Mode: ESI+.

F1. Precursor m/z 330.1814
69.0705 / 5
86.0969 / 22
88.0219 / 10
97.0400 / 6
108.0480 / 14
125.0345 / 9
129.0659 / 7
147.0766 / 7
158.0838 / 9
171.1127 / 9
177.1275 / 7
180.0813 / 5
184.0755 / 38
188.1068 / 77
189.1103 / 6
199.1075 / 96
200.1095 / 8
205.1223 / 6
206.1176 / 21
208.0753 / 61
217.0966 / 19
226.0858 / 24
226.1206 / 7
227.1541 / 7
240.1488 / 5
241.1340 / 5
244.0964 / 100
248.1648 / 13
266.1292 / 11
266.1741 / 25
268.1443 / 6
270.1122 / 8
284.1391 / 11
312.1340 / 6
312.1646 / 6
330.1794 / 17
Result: Mass differences fit C2H6O to 284.1391. By mass alone: 147.0766 C5H11N2O3+, 129.0659 C5H9N2O2+, 125.0345 C5H5N2O2+, 97.0400 C4H5N2O+, 86.0969 C5H12N+, 69.0705 C5H9+. Tentative formulas, best first: C18H24N3O3+ 0.46. Retention time: 8.0 min.

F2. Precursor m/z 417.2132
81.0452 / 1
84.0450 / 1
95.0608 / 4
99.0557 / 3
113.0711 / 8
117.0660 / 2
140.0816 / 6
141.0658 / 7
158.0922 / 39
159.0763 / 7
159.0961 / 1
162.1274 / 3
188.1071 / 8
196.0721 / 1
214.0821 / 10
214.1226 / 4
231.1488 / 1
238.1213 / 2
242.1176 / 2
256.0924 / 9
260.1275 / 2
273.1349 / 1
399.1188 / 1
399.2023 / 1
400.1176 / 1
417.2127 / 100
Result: C21H29N4O5+; most likely C21H28N4O5 as [M+H]+. No structure assigned. Confidence 0.84. Retention time: 8.0 min.
Peak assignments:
  m/z 95.0608 C5H7N2+
  m/z 99.0557 C4H7N2O+
  m/z 113.0711 C5H9N2O+
  m/z 117.0660 C4H9N2O2+
  m/z 140.0816 C6H10N3O+
  m/z 141.0658 C6H9N2O2+
  m/z 158.0922 C6H12N3O2+
  m/z 159.0763 C6H11N2O3+
  m/z 162.1274 C11H16N+
  m/z 188.1071 C12H14NO+
  m/z 214.0821 C8H12N3O4+
  m/z 214.1226 C14H16NO+
  m/z 242.1176 C15H16NO2+ (loss of C6H13N3O3)
  m/z 256.0924 C10H14N3O5+ (loss of C11H15N)
  m/z 260.1275 C15H18NO3+ (loss of C6H11N3O2)
  m/z 417.2127 precursor

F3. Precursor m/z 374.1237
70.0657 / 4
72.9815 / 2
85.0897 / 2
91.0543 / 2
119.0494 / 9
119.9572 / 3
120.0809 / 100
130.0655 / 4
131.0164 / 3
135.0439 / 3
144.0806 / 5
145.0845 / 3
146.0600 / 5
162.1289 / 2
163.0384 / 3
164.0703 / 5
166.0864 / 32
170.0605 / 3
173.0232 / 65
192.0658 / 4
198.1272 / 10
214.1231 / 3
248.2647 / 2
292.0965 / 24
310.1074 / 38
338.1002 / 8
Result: Mass differences fit CH2O2 + H2O to 310.1074. Tentative formulas, best first: C19H20NO7+ 0.83. Assuming C19H20NO7+: fragment formulas: 310.1074 C18H16NO4+, 292.0965 C18H14NO3+, 198.1272 C14H16N+, 192.0658 C10H10NO3+, 166.0864 C9H12NO2+, 164.0703 C9H10NO2+, 146.0600 C9H8NO+, 144.0806 C10H10N+, 120.0809 C8H10N+, 119.0494 C8H7O+, 70.0657 C4H8N+. Retention time: 8.0 min.

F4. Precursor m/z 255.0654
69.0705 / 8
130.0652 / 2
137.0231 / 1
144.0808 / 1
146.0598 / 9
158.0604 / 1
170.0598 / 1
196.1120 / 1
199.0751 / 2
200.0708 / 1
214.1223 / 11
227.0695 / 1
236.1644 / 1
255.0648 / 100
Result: Mass differences fit CO to 227.0695. By mass alone: 69.0705 C5H9+. Retention time: 8.0 min.

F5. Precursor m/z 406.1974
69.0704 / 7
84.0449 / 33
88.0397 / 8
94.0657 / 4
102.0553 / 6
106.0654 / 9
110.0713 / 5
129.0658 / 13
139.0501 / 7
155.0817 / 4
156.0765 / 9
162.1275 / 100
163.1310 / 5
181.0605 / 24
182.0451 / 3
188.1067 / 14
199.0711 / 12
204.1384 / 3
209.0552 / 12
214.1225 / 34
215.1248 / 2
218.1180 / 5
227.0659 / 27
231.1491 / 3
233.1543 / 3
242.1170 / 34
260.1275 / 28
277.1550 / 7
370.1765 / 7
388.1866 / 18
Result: C20H28N3O6+; most likely C20H27N3O6 as [M+H]+. No structure assigned. Likely class: Carboxylic acids and derivatives. Confidence 0.77. Retention time: 8.0 min.
Peak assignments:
  m/z 69.0704 C5H9+
  m/z 84.0449 C4H6NO+
  m/z 88.0397 C3H6NO2+
  m/z 102.0553 C4H8NO2+
  m/z 106.0654 C7H8N+
  m/z 110.0713 C5H8N3+
  m/z 129.0658 C5H9N2O2+
  m/z 139.0501 C6H7N2O2+
  m/z 155.0817 C7H11N2O2+
  m/z 156.0765 C6H10N3O2+
  m/z 162.1275 C11H16N+
  m/z 181.0605 C8H9N2O3+
  m/z 188.1067 C12H14NO+
  m/z 199.0711 C8H11N2O4+
  m/z 209.0552 C9H9N2O4+ (loss of C11H19NO2)
  m/z 214.1225 C14H16NO+ (loss of C6H12N2O5)
  m/z 218.1180 C13H16NO2+ (loss of C7H12N2O4)
  m/z 227.0659 C9H11N2O5+ (loss of C11H17NO)
  m/z 242.1170 C15H16NO2+ (loss of C5H12N2O4)
  m/z 260.1275 C15H18NO3+ (loss of C5H10N2O3)
  m/z 277.1550 C15H21N2O3+ (loss of C5H7NO3)
  m/z 370.1765 C20H24N3O4+ (loss of 2 H2O)
  m/z 388.1866 C20H26N3O5+ (loss of H2O)

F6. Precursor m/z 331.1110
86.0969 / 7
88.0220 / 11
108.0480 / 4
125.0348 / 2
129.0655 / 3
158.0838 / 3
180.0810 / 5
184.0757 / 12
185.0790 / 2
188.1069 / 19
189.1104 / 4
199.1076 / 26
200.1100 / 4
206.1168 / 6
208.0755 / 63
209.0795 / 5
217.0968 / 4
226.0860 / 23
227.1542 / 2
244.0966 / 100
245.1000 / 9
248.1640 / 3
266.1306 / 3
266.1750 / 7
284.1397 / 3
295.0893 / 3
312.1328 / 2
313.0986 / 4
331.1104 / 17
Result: Best ion formula, uncertain: C17H19N2O3S+. Confidence 0.60. Retention time: 8.0 min.
Peak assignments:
  m/z 86.0969 C5H12N+
  m/z 88.0220 C3H6NS+
  m/z 180.0810 C13H10N+ (loss of C4H9NO3S)
  m/z 184.0757 C12H10NO+ (loss of C5H9NO2S)
  m/z 188.1069 C12H14NO+ (loss of C5H5NO2S)
  m/z 199.1076 C9H15N2O3+ (loss of C8H4S)
  m/z 206.1168 C12H16NO2+ (loss of C5H3NOS)
  m/z 208.0755 C14H10NO+ (loss of C3H9NO2S)
  m/z 226.0860 C14H12NO2+ (loss of C3H7NOS)
  m/z 244.0966 C14H14NO3+ (loss of C3H5NS)
  m/z 331.1104 precursor

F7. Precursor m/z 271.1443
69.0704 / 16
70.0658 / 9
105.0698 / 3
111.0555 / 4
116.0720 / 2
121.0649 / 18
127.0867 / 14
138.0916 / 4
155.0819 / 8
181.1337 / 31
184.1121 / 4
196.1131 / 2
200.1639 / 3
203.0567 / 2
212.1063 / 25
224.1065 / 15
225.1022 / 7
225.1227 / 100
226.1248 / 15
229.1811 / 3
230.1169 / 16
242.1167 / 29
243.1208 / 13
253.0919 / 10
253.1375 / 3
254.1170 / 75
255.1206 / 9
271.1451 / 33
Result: Best ion formula, uncertain: C16H19N2O2+. Confidence 0.69. Retention time: 8.0 min.
Peak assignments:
  m/z 69.0704 C5H9+
  m/z 70.0658 C4H8N+
  m/z 111.0555 C5H7N2O+ (loss of C11H12O)
  m/z 121.0649 C8H9O+ (loss of C8H10N2O)
  m/z 127.0867 C6H11N2O+ (loss of C10H8O)
  m/z 138.0916 C8H12NO+ (loss of C8H7NO)
  m/z 155.0819 C7H11N2O2+ (loss of C9H8)
  m/z 212.1063 C14H14NO+ (loss of C2H5NO)
  m/z 224.1065 C15H14NO+ (loss of CH5NO)
  m/z 225.1022 C14H13N2O+ (loss of C2H6O)
  m/z 230.1169 C14H16NO2+ (loss of C2H3N)
  m/z 242.1167 C15H16NO2+ (loss of CH3N)
  m/z 254.1170 C16H16NO2+ (loss of NH3)
  m/z 271.1451 precursor

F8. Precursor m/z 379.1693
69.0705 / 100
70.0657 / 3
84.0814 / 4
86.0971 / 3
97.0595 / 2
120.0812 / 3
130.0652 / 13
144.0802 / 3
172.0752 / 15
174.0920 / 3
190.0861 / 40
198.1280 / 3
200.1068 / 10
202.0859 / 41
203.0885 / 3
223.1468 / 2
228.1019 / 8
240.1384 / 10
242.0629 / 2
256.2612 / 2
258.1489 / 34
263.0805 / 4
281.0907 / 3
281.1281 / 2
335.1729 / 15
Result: By mass alone: 130.0652 C9H8N+, 69.0705 C5H9+. Tentative formulas, best first: C19H27N2O4S+ 0.18. Retention time: 8.0 min.

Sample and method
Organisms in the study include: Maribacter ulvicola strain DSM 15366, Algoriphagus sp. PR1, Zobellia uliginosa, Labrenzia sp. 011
Sample: medium: marine broth; extract: SPE with methanol steps (20, 50, 100%)
Study: SPE extracts of four marine bacteria cultured in marine broth
